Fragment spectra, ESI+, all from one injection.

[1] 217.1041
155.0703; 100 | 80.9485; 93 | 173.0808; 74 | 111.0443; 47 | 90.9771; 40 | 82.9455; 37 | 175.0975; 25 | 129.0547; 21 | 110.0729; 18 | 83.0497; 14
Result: Formula: undetermined. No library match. Eluted at 652 s.

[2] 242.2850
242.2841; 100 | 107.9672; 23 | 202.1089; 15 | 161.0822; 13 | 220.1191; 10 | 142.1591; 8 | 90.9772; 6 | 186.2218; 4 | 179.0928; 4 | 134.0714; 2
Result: Tentative composition C16H36N+. Eluted at 647 s.

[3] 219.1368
219.1360; 100 precursor | 137.0840; 93 | 136.0869; 89 C7H10N3+ (loss of C3H5N3) | 112.0873; 88 C5H10N3+ (loss of C5H5N3) | 110.0716; 87 C5H8N3+ (loss of C5H7N3) | 178.1113; 80 | 177.1134; 75 | 161.0822; 59 C8H9N4+ (loss of C2H6N2) | 179.0925; 51 | 202.1119; 42
Result: The ion is C10H15N6+. Eluted at 646 s.

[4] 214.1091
173.0821; 100 C9H9N4+ (loss of C2H3N) | 214.1087; 60 precursor | 174.0920; 56 | 132.0558; 31 C7H6N3+ (loss of C4H6N2) | 174.0790; 27 | 134.0714; 27 C7H8N3+ (loss of C4H4N2) | 188.0958; 25 | 175.0998; 22 | 147.0684; 20 | 133.0651; 19
Result: The ion is C11H12N5+. This scan alone may not settle the call. Eluted at 636 s.

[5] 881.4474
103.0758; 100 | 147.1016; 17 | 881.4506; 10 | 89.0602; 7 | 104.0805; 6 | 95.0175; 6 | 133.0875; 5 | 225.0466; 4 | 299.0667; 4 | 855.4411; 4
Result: Small ions: 103.0758 C5H11O2+, 89.0602 C4H9O2+. Formula: undetermined. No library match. Eluted at 647 s.

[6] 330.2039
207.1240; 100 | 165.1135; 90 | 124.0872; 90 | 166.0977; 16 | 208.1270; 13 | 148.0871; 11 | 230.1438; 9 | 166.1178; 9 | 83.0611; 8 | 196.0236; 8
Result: Small ions: 166.0977 C8H12N3O+, 124.0872 C6H10N3+, 83.0611 C4H7N2+. Formula: undetermined. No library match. Eluted at 651 s.

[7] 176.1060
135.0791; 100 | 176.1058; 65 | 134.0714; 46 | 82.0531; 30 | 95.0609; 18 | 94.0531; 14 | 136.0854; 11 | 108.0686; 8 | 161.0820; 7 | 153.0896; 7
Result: Small ions: 134.0714 C7H8N3+. Formula: undetermined. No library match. Eluted at 643 s.

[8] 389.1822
155.0703; 100 | 149.0234; 61 C8H5O3+ | 389.1800; 47 precursor | 173.0809; 39 C8H13O4+ | 217.1105; 19 | 111.0444; 16 C6H7O2+ | 156.0736; 11 | 83.0498; 8 C5H7O+ | 167.0341; 7 C8H7O4+ | 129.0549; 7 C6H9O3+
Result: Tentatively 1,4,7,14,17-pentaoxacyclotricosane-8,13,18,23-tetrone, O=C1CCCCC(=O)OCCOC(=O)CCCCC(=O)OCCOCCO1 (C18H28O9, [M+H]+). Eluted at 615 s.
Candidates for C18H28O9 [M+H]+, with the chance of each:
- 1,4,7,14,17-pentaoxacyclotricosane-8,13,18,23-tetrone, O=C1CCCCC(=O)OCCOC(=O)CCCCC(=O)OCCOCCO1: 0.65
- not listed: 0.35

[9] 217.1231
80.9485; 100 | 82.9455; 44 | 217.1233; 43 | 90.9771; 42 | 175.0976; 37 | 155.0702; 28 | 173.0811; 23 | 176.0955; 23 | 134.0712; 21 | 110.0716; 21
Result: Formula: undetermined. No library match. Eluted at 649 s.

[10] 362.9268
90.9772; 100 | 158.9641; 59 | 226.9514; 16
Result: Probably not a sample metabolite as such: salt cluster ion, C5H5O10Na6+. Eluted at 651 s.

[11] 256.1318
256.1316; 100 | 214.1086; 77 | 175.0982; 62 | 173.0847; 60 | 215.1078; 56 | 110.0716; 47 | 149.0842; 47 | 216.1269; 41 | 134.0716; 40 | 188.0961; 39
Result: Formula: undetermined. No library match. Eluted at 646 s.

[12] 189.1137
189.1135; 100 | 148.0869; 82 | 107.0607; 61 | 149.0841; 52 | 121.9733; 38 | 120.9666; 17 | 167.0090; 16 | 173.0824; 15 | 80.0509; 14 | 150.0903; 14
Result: Tentative composition C10H13N4+. Eluted at 653 s.

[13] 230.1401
230.1400; 100 precursor | 148.0868; 13 C8H10N3+ (loss of C4H6N2) | 189.1134; 8 C10H13N4+ (loss of C2H3N) | 124.0872; 6 C6H10N3+ (loss of C6H6N2) | 184.8891; 4 | 149.0725; 3 | 149.0838; 3 | 107.0619; 2 | 213.1163; 2 | 110.0729; 2
Result: The ion is C12H16N5+. This scan alone may not settle the call. Eluted at 652 s.

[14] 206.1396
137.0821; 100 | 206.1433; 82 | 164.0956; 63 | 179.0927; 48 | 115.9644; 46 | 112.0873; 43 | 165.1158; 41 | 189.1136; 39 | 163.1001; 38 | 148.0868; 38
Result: Precursor loses NH3 to 189.1136. Small ions: 148.0868 C8H10N3+. Formula: undetermined. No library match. Eluted at 641 s.

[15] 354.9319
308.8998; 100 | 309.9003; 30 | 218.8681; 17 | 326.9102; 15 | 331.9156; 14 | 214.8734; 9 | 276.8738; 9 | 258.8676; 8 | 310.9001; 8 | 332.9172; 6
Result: Reads as inorganic or metal-containing ion. Eluted at 653 s.

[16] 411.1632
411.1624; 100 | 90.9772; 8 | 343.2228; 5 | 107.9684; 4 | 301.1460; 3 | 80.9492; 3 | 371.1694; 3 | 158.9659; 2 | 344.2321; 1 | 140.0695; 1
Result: Tentative composition C18H28NaO9+. This ion alone may not settle the call. Eluted at 648 s.

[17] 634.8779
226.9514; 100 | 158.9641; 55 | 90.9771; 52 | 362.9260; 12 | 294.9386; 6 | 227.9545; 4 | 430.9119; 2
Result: Reads as inorganic or metal-containing ion. Eluted at 651 s.

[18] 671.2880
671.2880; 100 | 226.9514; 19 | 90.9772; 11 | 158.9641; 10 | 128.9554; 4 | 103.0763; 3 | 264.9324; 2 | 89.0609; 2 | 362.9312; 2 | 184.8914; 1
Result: Tentative composition C30H48NaO15+. This ion alone may not settle the call. Eluted at 650 s.

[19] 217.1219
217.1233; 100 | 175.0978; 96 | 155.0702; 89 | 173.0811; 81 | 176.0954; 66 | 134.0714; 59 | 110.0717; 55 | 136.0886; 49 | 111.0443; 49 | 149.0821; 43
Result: Tentative composition C14H17O2+. This spectrum alone may not be enough to confirm it. Much of the strong signal is not assigned to this ion. Eluted at 628 s.

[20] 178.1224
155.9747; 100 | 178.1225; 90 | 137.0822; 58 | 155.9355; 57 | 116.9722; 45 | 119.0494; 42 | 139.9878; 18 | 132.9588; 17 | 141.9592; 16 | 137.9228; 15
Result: Tentative composition C11H16NO+. Much of the strong signal is not assigned to this ion. Eluted at 654 s.

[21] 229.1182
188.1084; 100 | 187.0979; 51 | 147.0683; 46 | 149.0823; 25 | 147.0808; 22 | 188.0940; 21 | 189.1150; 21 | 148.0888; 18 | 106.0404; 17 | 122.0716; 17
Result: Formula: undetermined. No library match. Eluted at 641 s.

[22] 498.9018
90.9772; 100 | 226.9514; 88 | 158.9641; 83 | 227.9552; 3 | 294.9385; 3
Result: Probably not a sample metabolite as such: salt cluster ion, C7H3O10F6Na6+. Eluted at 650 s.

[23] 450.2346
155.0703; 100 | 433.2068; 80 C20H33O10+ (loss of NH3) | 173.0809; 25 C8H13O4+ | 434.2104; 23 | 217.1071; 17 C10H17O5+ | 111.0445; 12 C6H7O2+ | 156.0736; 11 | 389.1811; 11 C18H29O9+ (loss of C2H7NO) | 83.0499; 4 | 127.0757; 3
Result: Likely 1,4,7,14,17,20-hexaoxacyclohexacosane-8,13,21,26-tetrone, O=C1CCCCC(=O)OCCOCCOC(=O)CCCCC(=O)OCCOCCO1 (C20H32O10, [M+NH4]+). Class: Carboxylic acids and derivatives. Eluted at 630 s.
Candidates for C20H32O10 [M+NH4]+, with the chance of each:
- 1,4,7,14,17,20-hexaoxacyclohexacosane-8,13,21,26-tetrone, O=C1CCCCC(=O)OCCOCCOC(=O)CCCCC(=O)OCCOCCO1: 0.74
- not listed: 0.26

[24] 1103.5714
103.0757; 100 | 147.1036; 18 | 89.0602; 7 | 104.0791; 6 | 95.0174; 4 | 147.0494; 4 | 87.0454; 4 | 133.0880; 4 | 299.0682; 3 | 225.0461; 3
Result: Small ions: 103.0757 C5H11O2+, 89.0602 C4H9O2+. Formula: undetermined. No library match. Eluted at 638 s.

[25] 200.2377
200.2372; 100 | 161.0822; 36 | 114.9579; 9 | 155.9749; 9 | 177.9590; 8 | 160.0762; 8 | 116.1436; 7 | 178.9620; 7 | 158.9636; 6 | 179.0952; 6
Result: Tentative composition C13H30N+. This scan alone may not settle the call. Eluted at 652 s.

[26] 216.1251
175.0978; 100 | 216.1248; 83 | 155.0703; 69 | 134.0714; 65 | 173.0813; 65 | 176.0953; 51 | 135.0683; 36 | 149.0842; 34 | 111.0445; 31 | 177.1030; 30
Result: Tentative composition C11H14N5+. This ion alone may not settle the call. Eluted at 633 s.

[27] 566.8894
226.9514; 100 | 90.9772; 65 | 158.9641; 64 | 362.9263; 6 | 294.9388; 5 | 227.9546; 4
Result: Reads as inorganic or metal-containing ion. Eluted at 651 s.

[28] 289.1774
124.0871; 100 C6H10N3+ (loss of C8H11N3O) | 166.0975; 93 C8H12N3O+ (loss of C6H9N3) | 158.1175; 33 | 165.1134; 20 C8H13N4+ (loss of C6H8N2O) | 114.0918; 13 C6H12NO+ (loss of C8H9N5) | 237.8945; 9 | 265.8933; 8 | 167.1012; 7 | 231.1281; 7 | 83.0618; 7
Result: Ion C14H21N6O+, likely [M+H]+ of C14H20N6O; structure open. This scan alone may not settle the call. Eluted at 654 s.

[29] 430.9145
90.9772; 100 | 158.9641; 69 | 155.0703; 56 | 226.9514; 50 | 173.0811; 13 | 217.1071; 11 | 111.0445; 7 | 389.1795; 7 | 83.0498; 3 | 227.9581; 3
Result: Probably not a sample metabolite as such: salt cluster ion, C6H6O12Na7+. Eluted at 648 s.

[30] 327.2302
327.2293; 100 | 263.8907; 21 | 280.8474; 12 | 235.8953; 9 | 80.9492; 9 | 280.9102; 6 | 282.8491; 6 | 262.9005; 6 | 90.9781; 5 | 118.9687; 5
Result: Tentative composition C20H32NaO2+. This ion alone may not settle the call. Eluted at 654 s.

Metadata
Organism or sample type: Homo sapiens
Acquired on: Q Exactive
Preparation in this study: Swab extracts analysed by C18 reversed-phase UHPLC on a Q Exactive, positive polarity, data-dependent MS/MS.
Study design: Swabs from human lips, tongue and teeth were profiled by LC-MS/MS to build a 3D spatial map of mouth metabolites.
Method: C18 RP-UHPLC, Q Exactive, positive mode
Material: mouth swab
Data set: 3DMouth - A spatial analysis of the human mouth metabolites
